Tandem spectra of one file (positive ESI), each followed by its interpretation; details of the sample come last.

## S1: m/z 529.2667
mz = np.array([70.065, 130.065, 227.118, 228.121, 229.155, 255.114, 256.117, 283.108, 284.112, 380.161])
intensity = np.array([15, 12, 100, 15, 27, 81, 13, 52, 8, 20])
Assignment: Tentative composition C27H37N4O7+. This ion alone may not settle the call. Retention time: 394 s.
Peak assignments: 70.065 C4H8N+ | 130.065 C9H8N+ | 227.118 C14H15N2O+ | 229.155 C11H21N2O3+ | 255.114 C15H15N2O2+ | 283.108 C16H15N2O3+

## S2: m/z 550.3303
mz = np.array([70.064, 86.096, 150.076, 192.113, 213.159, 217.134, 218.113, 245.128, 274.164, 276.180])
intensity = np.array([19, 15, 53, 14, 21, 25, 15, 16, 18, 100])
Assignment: By mass alone: 86.096 C5H12N+. Possible markers: 86.096 (leucine or isoleucine immonium). Tentative formulas, best first: C29H48N3O5S+, score 0.15. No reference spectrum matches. Retention time: 392 s.

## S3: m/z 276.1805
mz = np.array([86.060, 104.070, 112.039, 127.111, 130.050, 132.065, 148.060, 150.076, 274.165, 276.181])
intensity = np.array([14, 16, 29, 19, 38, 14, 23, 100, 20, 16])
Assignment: Tentative composition C13H26NO5+. Retention time: 393 s.
Peak assignments: 86.060 C4H8NO+ | 104.070 C4H10NO2+ | 112.039 C5H6NO2+ | 127.111 C8H15O+ | 130.050 C5H8NO3+ | 132.065 C5H10NO3+ | 148.060 C5H10NO4+ | 150.076 C5H12NO4+ | 276.181 C13H26NO5+ precursor

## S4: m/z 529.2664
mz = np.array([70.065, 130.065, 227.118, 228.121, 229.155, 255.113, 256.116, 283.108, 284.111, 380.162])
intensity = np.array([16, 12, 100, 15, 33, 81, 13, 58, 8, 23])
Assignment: Tentative composition C27H37N4O7+. This ion alone may not settle the call. Retention time: 396 s.
Peak assignments: 70.065 C4H8N+ | 130.065 C9H8N+ | 227.118 C14H15N2O+ | 229.155 C11H21N2O3+ | 255.113 C15H15N2O2+ | 283.108 C16H15N2O3+

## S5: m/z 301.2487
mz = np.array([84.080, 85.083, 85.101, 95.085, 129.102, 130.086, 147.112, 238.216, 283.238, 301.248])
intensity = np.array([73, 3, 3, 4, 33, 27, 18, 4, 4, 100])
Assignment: Tentatively Lys-C10:0, CCCCCCCCCC(=O)NC(CCCCN)C(=O)O (C16H32N2O3, [M+H]+). Class: Carboxylic acids and derivatives. Retention time: 392 s.
Peak assignments: 84.080 C5H10N+ | 95.085 C7H11+ | 129.102 C6H13N2O+ | 130.086 C6H12NO2+ | 147.112 C6H15N2O2+ | 238.216 C15H28NO+ (CH5NO2 lost) | 283.238 C16H31N2O2+ (H2O lost) | 301.248 C16H33N2O3+ precursor
Candidates for C16H32N2O3 [M+H]+, with the chance of each: Lys-C10:0, CCCCCCCCCC(=O)NC(CCCCN)C(=O)O, p=66% | none of these, p=34%

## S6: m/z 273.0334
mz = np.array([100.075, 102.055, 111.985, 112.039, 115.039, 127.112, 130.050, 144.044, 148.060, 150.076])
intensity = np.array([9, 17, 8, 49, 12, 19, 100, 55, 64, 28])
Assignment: Tentative composition C13H9N2O3S+. Retention time: 392 s.

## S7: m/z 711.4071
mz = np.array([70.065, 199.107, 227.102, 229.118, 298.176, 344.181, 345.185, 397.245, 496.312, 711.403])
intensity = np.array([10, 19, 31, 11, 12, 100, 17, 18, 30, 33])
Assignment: By mass alone: 70.065 C4H8N+. Formula: undetermined. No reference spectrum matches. Retention time: 397 s.

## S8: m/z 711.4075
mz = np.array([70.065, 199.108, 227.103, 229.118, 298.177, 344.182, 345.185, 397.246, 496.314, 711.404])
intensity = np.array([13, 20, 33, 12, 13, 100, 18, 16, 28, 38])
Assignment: By mass alone: 70.065 C4H8N+. Formula: undetermined. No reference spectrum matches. Retention time: 396 s.

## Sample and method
Organism: Burkholderia
MS platform: impact
Strain: Burkholderia cenocepacia K56-2
Medium: LB
Extract: solid-phase extraction
Time: 48 h
Title: Burkholderia trimethoprim LB
MassIVE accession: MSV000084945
